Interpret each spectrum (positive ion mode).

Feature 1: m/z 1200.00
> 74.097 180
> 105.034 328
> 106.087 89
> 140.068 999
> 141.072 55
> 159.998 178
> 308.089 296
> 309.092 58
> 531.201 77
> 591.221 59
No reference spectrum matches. Formula: undetermined. By mass alone: 106.087 C4H12NO2+, 74.097 C4H12N+. Observed at 565 s.

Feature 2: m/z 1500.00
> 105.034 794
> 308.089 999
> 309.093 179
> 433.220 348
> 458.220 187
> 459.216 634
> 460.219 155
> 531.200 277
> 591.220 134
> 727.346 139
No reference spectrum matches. Formula: undetermined. Observed at 565 s.

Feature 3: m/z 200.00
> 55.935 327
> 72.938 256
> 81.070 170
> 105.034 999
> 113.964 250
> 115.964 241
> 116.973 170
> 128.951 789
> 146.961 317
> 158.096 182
Likely inorganic or metal-containing ion. This scan alone may not settle the call. Observed at 565 s.

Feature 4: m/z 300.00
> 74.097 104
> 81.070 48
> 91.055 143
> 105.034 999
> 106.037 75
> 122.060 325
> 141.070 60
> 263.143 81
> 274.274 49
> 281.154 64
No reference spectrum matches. Formula: undetermined. By mass alone: 91.055 C7H7+, 74.097 C4H12N+. Observed at 566 s.

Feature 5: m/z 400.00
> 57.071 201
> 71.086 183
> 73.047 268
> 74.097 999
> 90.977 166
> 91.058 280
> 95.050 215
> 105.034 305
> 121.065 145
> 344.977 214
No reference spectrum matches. Formula: undetermined. By mass alone: 121.065 C8H9O+, 95.050 C6H7O+, 74.097 C4H12N+, 71.086 C5H11+. Observed at 566 s.

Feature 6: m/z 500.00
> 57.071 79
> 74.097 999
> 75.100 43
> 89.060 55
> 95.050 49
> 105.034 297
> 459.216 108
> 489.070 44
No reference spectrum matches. Formula: undetermined. By mass alone: 89.060 C4H9O2+, 74.097 C4H12N+. Observed at 566 s.

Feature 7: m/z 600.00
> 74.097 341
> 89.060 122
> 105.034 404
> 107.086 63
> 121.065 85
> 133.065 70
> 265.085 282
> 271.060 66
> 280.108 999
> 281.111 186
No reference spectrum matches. Formula: undetermined. By mass alone: 121.065 C8H9O+, 107.086 C8H11+, 89.060 C4H9O2+, 74.097 C4H12N+. Observed at 566 s.

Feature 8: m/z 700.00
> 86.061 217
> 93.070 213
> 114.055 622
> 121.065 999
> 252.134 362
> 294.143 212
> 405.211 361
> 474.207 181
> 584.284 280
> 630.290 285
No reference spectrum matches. Formula: undetermined. By mass alone: 121.065 C8H9O+, 114.055 C5H8NO2+, 93.070 C7H9+, 86.061 C4H8NO+. Observed at 566 s.

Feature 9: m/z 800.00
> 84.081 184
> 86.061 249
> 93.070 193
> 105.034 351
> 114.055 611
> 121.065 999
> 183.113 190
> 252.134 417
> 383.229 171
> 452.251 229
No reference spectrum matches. Formula: undetermined. By mass alone: 121.065 C8H9O+, 114.055 C5H8NO2+, 93.070 C7H9+, 86.061 C4H8NO+, 84.081 C5H10N+. Possible markers: 84.081 (lysine or pipecolate immonium). Observed at 567 s.

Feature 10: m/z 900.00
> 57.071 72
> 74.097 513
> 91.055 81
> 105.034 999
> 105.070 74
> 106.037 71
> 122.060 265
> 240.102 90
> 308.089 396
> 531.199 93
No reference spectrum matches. Formula: undetermined. By mass alone: 122.060 C7H8NO+, 105.070 C8H9+, 91.055 C7H7+, 74.097 C4H12N+. Observed at 567 s.

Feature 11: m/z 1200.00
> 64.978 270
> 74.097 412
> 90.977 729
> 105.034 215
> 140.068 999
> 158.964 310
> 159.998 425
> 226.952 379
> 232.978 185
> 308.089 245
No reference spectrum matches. Formula: undetermined. By mass alone: 74.097 C4H12N+. Observed at 567 s.

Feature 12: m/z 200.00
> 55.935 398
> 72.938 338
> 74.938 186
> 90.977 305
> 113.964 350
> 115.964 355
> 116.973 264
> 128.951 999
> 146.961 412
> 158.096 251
Likely inorganic or metal-containing ion. Observed at 568 s.

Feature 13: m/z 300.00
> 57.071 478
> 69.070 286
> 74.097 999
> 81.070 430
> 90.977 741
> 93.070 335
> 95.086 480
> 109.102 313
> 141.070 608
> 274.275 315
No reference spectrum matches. Formula: undetermined. By mass alone: 95.086 C7H11+, 93.070 C7H9+, 81.070 C6H9+, 74.097 C4H12N+, 69.070 C5H9+. Observed at 568 s.

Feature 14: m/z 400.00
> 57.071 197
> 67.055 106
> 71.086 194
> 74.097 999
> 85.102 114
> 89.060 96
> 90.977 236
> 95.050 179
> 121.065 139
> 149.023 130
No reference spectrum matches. Formula: undetermined. By mass alone: 121.065 C8H9O+, 95.050 C6H7O+, 89.060 C4H9O2+, 85.102 C6H13+, 74.097 C4H12N+, 71.086 C5H11+, 67.055 C5H7+. Observed at 568 s.

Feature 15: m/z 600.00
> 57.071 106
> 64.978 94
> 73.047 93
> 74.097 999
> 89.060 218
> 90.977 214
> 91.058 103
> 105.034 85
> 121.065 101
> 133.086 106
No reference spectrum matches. Formula: undetermined. By mass alone: 133.086 C6H13O3+, 121.065 C8H9O+, 89.060 C4H9O2+, 74.097 C4H12N+. Possible markers: 89.060 (polyethylene glycol unit). Observed at 568 s.

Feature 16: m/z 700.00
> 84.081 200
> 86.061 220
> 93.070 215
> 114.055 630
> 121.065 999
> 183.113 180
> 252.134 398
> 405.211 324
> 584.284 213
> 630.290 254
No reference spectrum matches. Formula: undetermined. By mass alone: 121.065 C8H9O+, 114.055 C5H8NO2+, 93.070 C7H9+, 86.061 C4H8NO+, 84.081 C5H10N+. Possible markers: 84.081 (lysine or pipecolate immonium). Observed at 569 s.

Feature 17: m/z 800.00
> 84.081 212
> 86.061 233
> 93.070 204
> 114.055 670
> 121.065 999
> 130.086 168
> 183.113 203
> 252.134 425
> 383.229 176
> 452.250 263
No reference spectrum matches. Formula: undetermined. By mass alone: 130.086 C6H12NO2+, 121.065 C8H9O+, 114.055 C5H8NO2+, 93.070 C7H9+, 86.061 C4H8NO+, 84.081 C5H10N+. Possible markers: 84.081 (lysine or pipecolate immonium). Observed at 569 s.

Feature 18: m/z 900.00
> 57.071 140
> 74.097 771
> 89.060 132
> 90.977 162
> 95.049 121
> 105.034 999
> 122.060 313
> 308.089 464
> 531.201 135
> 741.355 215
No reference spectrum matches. Formula: undetermined. By mass alone: 122.060 C7H8NO+, 95.049 C6H7O+, 89.060 C4H9O2+, 74.097 C4H12N+, 57.071 C4H9+. Observed at 569 s.

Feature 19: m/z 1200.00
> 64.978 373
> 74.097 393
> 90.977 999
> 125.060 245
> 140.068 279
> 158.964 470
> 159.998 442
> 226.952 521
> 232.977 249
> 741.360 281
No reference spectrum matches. Formula: undetermined. By mass alone: 125.060 C7H9O2+, 74.097 C4H12N+. Observed at 569 s.

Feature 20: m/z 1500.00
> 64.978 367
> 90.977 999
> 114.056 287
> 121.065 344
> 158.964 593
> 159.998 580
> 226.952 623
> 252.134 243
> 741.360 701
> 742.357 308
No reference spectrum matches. Formula: undetermined. By mass alone: 121.065 C8H9O+. Observed at 570 s.

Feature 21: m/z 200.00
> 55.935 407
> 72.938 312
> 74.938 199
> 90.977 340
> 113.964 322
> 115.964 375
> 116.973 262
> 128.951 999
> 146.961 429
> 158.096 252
Likely inorganic or metal-containing ion. This scan alone may not settle the call. Observed at 570 s.

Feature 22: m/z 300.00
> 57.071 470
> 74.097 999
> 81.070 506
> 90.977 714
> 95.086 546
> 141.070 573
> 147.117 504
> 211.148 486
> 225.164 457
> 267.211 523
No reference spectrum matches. Formula: undetermined. By mass alone: 95.086 C7H11+, 81.070 C6H9+, 74.097 C4H12N+. Observed at 570 s.

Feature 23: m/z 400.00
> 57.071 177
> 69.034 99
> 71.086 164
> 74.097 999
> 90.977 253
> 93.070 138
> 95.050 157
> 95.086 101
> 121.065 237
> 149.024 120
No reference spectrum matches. Formula: undetermined. By mass alone: 121.065 C8H9O+, 95.086 C7H11+, 95.050 C6H7O+, 93.070 C7H9+, 74.097 C4H12N+, 71.086 C5H11+, 69.034 C4H5O+. Observed at 570 s.

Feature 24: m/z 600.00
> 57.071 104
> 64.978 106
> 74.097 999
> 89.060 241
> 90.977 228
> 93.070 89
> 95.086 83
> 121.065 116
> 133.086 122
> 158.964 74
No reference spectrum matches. Formula: undetermined. By mass alone: 133.086 C6H13O3+, 121.065 C8H9O+, 93.070 C7H9+, 89.060 C4H9O2+, 74.097 C4H12N+. Possible markers: 89.060 (polyethylene glycol unit). Observed at 571 s.

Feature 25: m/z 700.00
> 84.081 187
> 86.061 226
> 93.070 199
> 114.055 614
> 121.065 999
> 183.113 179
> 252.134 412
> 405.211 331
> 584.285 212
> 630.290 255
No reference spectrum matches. Formula: undetermined. By mass alone: 121.065 C8H9O+, 114.055 C5H8NO2+, 93.070 C7H9+, 86.061 C4H8NO+, 84.081 C5H10N+. Possible markers: 84.081 (lysine or pipecolate immonium). Observed at 571 s.

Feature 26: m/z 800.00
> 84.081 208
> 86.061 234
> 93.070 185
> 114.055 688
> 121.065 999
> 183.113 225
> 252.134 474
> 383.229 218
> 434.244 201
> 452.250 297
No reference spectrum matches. Formula: undetermined. By mass alone: 121.065 C8H9O+, 114.055 C5H8NO2+, 93.070 C7H9+, 86.061 C4H8NO+, 84.081 C5H10N+. Possible markers: 84.081 (lysine or pipecolate immonium). Observed at 571 s.

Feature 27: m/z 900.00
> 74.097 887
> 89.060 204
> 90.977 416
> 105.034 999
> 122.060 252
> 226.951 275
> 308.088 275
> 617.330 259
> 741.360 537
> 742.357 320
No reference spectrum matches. Formula: undetermined. By mass alone: 122.060 C7H8NO+, 89.060 C4H9O2+, 74.097 C4H12N+. Possible markers: 89.060 (polyethylene glycol unit). Observed at 571 s.

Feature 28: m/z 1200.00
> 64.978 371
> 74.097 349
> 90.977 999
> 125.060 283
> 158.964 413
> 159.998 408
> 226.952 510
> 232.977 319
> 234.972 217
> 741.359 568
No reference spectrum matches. Formula: undetermined. By mass alone: 125.060 C7H9O2+. Observed at 572 s.

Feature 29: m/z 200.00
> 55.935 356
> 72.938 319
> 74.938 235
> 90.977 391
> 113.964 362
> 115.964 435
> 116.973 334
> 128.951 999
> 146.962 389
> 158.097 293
Likely inorganic or metal-containing ion. This scan alone may not settle the call. Observed at 572 s.

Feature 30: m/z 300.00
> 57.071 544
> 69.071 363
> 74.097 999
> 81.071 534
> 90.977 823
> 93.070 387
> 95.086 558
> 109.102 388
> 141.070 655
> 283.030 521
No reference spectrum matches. Formula: undetermined. By mass alone: 95.086 C7H11+, 93.070 C7H9+, 81.071 C6H9+, 74.097 C4H12N+, 69.071 C5H9+. Observed at 572 s.

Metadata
Instrument: Q Exactive HF
Preparation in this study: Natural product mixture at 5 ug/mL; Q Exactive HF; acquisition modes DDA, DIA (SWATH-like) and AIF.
This injection: method: data-independent acquisition (DIA/SWATH), Q Exactive HF; run type: standard; dose: 5 ug/mL; material: mixture of natural product standards
Dataset: DDA, DIA and AIF comparison of a mixture of Natural Products.
Keywords: DDA MS/MS, DIA, AIF, Natural Products
